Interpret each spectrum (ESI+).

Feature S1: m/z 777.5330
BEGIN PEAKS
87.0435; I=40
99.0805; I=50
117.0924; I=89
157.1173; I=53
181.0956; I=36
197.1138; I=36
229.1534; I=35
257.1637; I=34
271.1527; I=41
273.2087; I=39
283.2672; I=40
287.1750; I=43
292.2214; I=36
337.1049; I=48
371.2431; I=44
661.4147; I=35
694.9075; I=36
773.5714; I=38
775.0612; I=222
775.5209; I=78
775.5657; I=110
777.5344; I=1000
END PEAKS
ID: By mass alone: 99.0805 C6H11O+, 87.0435 C4H7O2+. It comes off at 9.2 min.

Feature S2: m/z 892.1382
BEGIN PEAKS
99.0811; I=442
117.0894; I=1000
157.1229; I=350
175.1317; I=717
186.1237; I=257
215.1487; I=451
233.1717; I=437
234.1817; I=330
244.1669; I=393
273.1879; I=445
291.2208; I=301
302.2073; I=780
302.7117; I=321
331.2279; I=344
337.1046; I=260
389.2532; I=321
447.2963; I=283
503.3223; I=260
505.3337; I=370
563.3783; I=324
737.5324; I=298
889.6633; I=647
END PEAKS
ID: By mass alone: 157.1229 C9H17O2+, 99.0811 C6H11O+. It comes off at 9.3 min.

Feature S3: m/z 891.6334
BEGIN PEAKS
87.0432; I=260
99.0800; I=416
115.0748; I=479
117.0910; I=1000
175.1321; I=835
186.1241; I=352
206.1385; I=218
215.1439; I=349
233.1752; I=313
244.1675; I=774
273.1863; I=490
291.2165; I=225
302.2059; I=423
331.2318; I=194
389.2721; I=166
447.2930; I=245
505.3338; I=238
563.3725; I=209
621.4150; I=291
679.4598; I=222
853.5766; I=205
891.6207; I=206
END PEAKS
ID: By mass alone: 117.0910 C6H13O2+, 87.0432 C4H7O2+. It comes off at 9.3 min.

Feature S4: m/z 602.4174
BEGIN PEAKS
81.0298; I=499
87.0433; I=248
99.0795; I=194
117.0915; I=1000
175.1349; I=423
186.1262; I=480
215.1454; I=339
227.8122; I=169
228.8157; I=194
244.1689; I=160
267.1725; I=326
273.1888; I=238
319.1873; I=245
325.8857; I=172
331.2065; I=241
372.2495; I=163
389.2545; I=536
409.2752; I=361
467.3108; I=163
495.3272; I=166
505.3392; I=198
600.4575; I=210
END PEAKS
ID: By mass alone: 117.0915 C6H13O2+, 87.0433 C4H7O2+. It comes off at 9.3 min.

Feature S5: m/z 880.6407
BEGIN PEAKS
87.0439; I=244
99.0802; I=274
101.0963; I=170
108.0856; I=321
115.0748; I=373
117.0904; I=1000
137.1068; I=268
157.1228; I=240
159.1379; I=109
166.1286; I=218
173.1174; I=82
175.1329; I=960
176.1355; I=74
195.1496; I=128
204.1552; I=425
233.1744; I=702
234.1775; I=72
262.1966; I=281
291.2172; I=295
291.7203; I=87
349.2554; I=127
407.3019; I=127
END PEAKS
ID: By mass alone: 173.1174 C9H17O3+, 159.1379 C9H19O2+, 157.1228 C9H17O2+, 137.1068 C8H13N2+, 101.0963 C6H13O+, 87.0439 C4H7O2+. It comes off at 9.3 min.

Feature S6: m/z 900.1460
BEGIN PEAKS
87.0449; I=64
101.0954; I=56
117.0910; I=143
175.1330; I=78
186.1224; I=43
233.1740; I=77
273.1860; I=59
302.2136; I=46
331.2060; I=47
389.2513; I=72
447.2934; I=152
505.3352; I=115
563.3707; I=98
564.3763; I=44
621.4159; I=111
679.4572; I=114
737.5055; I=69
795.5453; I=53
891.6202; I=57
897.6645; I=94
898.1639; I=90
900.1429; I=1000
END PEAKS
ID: By mass alone: 117.0910 C6H13O2+. It comes off at 9.3 min.

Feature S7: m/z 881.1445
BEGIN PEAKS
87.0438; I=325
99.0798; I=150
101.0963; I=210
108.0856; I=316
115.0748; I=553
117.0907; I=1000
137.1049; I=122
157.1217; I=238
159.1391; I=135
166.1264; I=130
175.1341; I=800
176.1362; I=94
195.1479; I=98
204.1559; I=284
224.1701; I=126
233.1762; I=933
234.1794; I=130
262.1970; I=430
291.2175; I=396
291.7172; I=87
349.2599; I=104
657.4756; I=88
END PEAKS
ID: By mass alone: 101.0963 C6H13O+, 87.0438 C4H7O2+. It comes off at 9.3 min.

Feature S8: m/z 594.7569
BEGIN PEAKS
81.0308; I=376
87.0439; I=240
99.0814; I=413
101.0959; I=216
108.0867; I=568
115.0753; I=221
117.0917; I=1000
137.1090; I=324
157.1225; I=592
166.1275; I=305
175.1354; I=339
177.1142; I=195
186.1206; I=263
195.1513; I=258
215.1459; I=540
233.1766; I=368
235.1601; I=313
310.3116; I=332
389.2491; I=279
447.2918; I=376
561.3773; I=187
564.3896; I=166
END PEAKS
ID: By mass alone: 157.1225 C9H17O2+, 117.0917 C6H13O2+, 115.0753 C6H11O2+, 87.0439 C4H7O2+. It comes off at 9.3 min.

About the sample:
Sample origin: Homo sapiens
Mass spectrometer: maXis
Material: feces
Project: Danone fermentation study
